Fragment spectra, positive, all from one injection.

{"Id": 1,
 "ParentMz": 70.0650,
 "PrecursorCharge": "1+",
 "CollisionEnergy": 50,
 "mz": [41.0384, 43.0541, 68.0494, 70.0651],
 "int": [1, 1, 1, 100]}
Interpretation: Ion formula C4H8N+; adduct and structure open. RT 946 s.
Annotated peaks: 41.0384 C3H5+ (loss of CH3N); 43.0541 C3H7+ (loss of HCN); 70.0651 C4H8N+ precursor

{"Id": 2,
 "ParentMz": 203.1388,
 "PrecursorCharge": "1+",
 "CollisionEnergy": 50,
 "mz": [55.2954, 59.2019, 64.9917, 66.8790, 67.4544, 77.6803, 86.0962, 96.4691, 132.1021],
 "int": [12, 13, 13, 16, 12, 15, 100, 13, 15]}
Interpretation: Ion formula C9H19N2O3+; adduct and structure open. RT 938 s.
Annotated peaks: 86.0962 C5H12N+; 132.1021 C6H14NO2+ (loss of C3H5NO)
Candidates for C9H18N2O3 [M+H]+, with the chance of each: Ala-Leu, CC(C)CC(NC(=O)C(C)N)C(=O)O: 43%; Leu-ala, CC(C)CC(N)C(=O)NC(C)C(=O)O: 6%; H-Beta-Ala-Leu-OH, CC(C)CC(NC(=O)CCN)C(=O)O: 4%; none of these: 47%

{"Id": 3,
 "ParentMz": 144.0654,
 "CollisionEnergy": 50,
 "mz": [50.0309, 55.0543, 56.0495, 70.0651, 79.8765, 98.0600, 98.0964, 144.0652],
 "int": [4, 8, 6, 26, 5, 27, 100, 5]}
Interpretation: Ion C6H10NO3+, likely [M+H]+ of C6H9NO3; structure open. Much of the strong signal is not assigned to this ion. RT 940 s.

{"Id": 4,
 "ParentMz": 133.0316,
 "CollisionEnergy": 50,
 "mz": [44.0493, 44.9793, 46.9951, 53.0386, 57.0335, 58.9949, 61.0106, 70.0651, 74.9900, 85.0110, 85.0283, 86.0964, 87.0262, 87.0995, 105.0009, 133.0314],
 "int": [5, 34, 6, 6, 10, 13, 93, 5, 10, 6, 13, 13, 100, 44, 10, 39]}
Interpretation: Losses from the precursor: CH2O2 to 87.0262. Low-mass fragments fit 85.0283 C4H5O2+, 57.0335 C3H5O+, 53.0386 C4H5+. The spectrum may be mixed. RT 943 s.

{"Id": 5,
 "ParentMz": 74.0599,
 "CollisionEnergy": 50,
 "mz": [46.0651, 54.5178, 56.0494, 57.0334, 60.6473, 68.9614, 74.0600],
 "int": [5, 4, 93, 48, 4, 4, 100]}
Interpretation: Ion C3H8NO+, likely [M+H]+ of C3H7NO; structure open. RT 946 s.
Annotated peaks: 46.0651 C2H8N+ (loss of CO); 56.0494 C3H6N+ (loss of H2O); 57.0334 C3H5O+ (loss of NH3); 74.0600 C3H8NO+ precursor
Candidates for C3H7NO [M+H]+, with the chance of each: Aminoacetone, CC(=O)CN: 39%; Propanamide, CCC(N)=O: 9%; 2-aminoprop-2-en-1-ol, C=C(N)CO: 3%; none of these: 49%

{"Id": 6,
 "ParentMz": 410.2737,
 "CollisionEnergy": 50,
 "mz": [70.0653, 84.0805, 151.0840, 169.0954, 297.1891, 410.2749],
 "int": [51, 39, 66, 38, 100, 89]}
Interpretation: Ion C18H37N5NaO4+, likely [M+Na]+ of C18H37N5O4; structure open. A better scan would help confirm this. RT 942 s.
Annotated peaks: 70.0653 C4H8N+; 84.0805 C5H10N+; 151.0840 C6H12N2NaO+; 297.1891 C12H26N4NaO3+; 410.2749 C18H37N5NaO4+ precursor

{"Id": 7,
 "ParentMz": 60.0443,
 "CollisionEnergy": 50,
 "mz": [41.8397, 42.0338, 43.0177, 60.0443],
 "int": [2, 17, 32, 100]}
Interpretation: Ion formula C2H6NO+; adduct and structure open. May be an in-source fragment. RT 939 s.
Annotated peaks: 42.0338 C2H4N+ (loss of H2O); 43.0177 C2H3O+ (loss of NH3); 60.0443 C2H6NO+ precursor

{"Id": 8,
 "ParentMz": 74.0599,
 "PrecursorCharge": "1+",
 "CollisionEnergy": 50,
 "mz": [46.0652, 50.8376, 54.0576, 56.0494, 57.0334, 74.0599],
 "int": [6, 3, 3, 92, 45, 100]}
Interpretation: Ion C3H8NO+, likely [M+H]+ of C3H7NO; structure open. RT 941 s.
Annotated peaks: 46.0652 C2H8N+ (loss of CO); 56.0494 C3H6N+ (loss of H2O); 57.0334 C3H5O+ (loss of NH3); 74.0599 C3H8NO+ precursor
Candidates for C3H7NO [M+H]+, with the chance of each: Aminoacetone, CC(=O)CN: 39%; Propanamide, CCC(N)=O: 9%; 2-aminoprop-2-en-1-ol, C=C(N)CO: 3%; none of these: 49%

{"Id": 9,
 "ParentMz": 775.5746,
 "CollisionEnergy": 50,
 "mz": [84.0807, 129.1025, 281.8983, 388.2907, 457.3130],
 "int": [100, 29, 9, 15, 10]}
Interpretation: Ion formula probably C36H75N10O8+. RT 944 s.
Annotated peaks: 84.0807 C5H10N+; 129.1025 C6H13N2O+; 388.2907 C18H38N5O4+; 457.3130 C21H41N6O5+

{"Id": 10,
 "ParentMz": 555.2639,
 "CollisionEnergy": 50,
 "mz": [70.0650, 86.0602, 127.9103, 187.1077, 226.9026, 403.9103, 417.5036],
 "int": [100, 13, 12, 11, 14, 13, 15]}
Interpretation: Formula candidates: C37H35N2O3+ 0.10. Low-mass fragments fit 86.0602 C4H8NO+, 70.0650 C4H8N+. RT 937 s.

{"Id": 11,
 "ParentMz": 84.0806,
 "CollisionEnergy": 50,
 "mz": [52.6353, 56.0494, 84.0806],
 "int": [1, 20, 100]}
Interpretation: Ion C5H10N+, likely [M+H]+ of C5H9N; structure open. A better scan would help confirm this. RT 943 s.
Annotated peaks: 56.0494 C3H6N+ (loss of C2H4); 84.0806 C5H10N+ precursor
Candidates for C5H9N [M+H]+, with the chance of each: Pentanenitrile, CCCCC#N: 35%; 2-Methylbutyronitrile, CCC(C)C#N: 7%; 2-methyl-1-azabicyclo[1.1.1]pentane, CC1C2CN1C2: 5%; none of these: 53%

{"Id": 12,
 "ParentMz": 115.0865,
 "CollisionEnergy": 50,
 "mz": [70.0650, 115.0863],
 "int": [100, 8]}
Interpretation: Ion formula C5H11N2O+; adduct and structure open. RT 947 s.
Annotated peaks: 70.0650 C4H8N+ (loss of CH3NO); 115.0863 C5H11N2O+ precursor
Candidates, with the chance of each: 3-aminopiperidin-2-one, NC1CCCNC1=O as [M+H]+: 27%; Ornithine, NCCCC(N)C(=O)O as [M+H-H2O]+: 27%; prolinamide, NC(=O)C1CCCN1 as [M+H]+: 7%; none of these: 39%

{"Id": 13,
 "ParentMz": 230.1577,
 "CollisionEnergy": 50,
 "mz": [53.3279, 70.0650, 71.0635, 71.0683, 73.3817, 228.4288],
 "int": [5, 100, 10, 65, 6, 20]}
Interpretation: Ion C11H21N2O3+, likely [M+H]+ of C11H20N2O3; structure open. What was isolated is the M+1 isotope of that ion. RT 948 s.

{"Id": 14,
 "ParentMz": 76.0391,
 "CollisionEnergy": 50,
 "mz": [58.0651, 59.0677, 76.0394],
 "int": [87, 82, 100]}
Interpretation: Ion formula probably C2H6NO2+. Much of the strong signal is not assigned to this ion. RT 946 s.

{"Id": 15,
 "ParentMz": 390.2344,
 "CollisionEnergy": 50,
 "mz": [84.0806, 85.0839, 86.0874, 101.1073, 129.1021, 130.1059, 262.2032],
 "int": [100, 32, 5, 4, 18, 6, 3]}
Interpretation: Tentatively aspartyllysyllysine, NCCCCC(NC(=O)C(CCCCN)NC(=O)C(N)CC(=O)O)C(=O)O or a related isomer (C16H31N5O6, [M+H]+). The spectrum may be mixed. RT 941 s.
Annotated peaks: 84.0806 C5H10N+; 129.1021 C6H13N2O+

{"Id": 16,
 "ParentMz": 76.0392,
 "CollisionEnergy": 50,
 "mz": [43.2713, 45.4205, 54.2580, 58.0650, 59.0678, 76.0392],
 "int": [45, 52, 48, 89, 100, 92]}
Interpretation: Ion formula probably C2H6NO2+. Much of the strong signal is not assigned to this ion. RT 939 s.

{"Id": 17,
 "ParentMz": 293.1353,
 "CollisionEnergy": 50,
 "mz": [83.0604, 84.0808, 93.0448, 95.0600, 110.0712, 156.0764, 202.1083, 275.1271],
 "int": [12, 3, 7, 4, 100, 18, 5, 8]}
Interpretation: Likely His-his, NC(Cc1c[nH]cn1)C(=O)NC(Cc1c[nH]cn1)C(=O)O or a close isomer (C12H16N6O3, [M+H]+). RT 937 s.
Annotated peaks: 83.0604 C4H7N2+; 93.0448 C5H5N2+; 110.0712 C5H8N3+; 156.0764 C6H10N3O2+; 202.1083 C10H12N5+ (loss of C2H5NO3)
Candidates for C12H16N6O3 [M+H]+, with the chance of each: His-his, NC(Cc1c[nH]cn1)C(=O)NC(Cc1c[nH]cn1)C(=O)O: 77%; none of these: 23%

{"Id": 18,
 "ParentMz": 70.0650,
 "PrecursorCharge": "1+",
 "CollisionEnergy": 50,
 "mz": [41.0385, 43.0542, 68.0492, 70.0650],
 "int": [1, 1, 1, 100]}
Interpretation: Ion formula C4H8N+; adduct and structure open. RT 941 s.
Annotated peaks: 41.0385 C3H5+ (loss of CH3N); 43.0542 C3H7+ (loss of HCN); 70.0650 C4H8N+ precursor

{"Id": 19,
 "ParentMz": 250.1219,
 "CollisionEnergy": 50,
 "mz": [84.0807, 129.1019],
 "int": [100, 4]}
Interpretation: Tentatively lysylcysteine, NCCCCC(N)C(=O)NC(CS)C(=O)O or a related isomer (C9H19N3O3S, [M+H]+). Class: Carboxylic acids and derivatives. RT 939 s.
Annotated peaks: 84.0807 C5H10N+
Candidates for C9H19N3O3S [M+H]+, with the chance of each: lysylcysteine, NCCCCC(N)C(=O)NC(CS)C(=O)O: 69%; none of these: 31%

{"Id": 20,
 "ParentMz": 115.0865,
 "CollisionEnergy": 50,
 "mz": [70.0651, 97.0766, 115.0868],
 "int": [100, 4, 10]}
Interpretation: Ion formula C5H11N2O+; adduct and structure open. RT 938 s.
Annotated peaks: 70.0651 C4H8N+ (loss of CH3NO); 115.0868 C5H11N2O+ precursor
Candidates, with the chance of each: 3-aminopiperidin-2-one, NC1CCCNC1=O as [M+H]+: 27%; Ornithine, NCCCC(N)C(=O)O as [M+H-H2O]+: 27%; prolinamide, NC(=O)C1CCCN1 as [M+H]+: 7%; none of these: 39%

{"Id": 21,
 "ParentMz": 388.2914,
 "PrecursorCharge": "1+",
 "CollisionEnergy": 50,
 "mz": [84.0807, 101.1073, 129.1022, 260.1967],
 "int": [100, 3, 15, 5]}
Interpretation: Ion C18H38N5O4+, likely [M+H]+ of C18H37N5O4; structure open. RT 944 s.
Annotated peaks: 84.0807 C5H10N+; 129.1022 C6H13N2O+; 260.1967 C12H26N3O3+
Candidates for C18H37N5O4 [M+H]+, with the chance of each: lysylleucyllysine, CC(C)CC(NC(=O)C(N)CCCCN)C(=O)NC(CCCCN)C(=O)O: 13%; leucyllysyllysine, CC(C)CC(N)C(=O)NC(CCCCN)C(=O)NC(CCCCN)C(=O)O: 4%; lysylisoleucyllysine, CCC(C)C(NC(=O)C(N)CCCCN)C(=O)NC(CCCCN)C(=O)O: 4%; none of these: 79%

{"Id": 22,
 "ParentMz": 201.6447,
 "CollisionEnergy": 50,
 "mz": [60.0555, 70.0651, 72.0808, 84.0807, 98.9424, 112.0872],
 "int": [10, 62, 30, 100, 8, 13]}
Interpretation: Unassigned. RT 942 s.

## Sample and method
Source: Escherichia coli
MS platform: Thermo Orbitrap Exploris 240
Sample metadata: time: 0 h; strain: clinical isolate; treatment: untreated growth control; material: culture supernatant
Dataset: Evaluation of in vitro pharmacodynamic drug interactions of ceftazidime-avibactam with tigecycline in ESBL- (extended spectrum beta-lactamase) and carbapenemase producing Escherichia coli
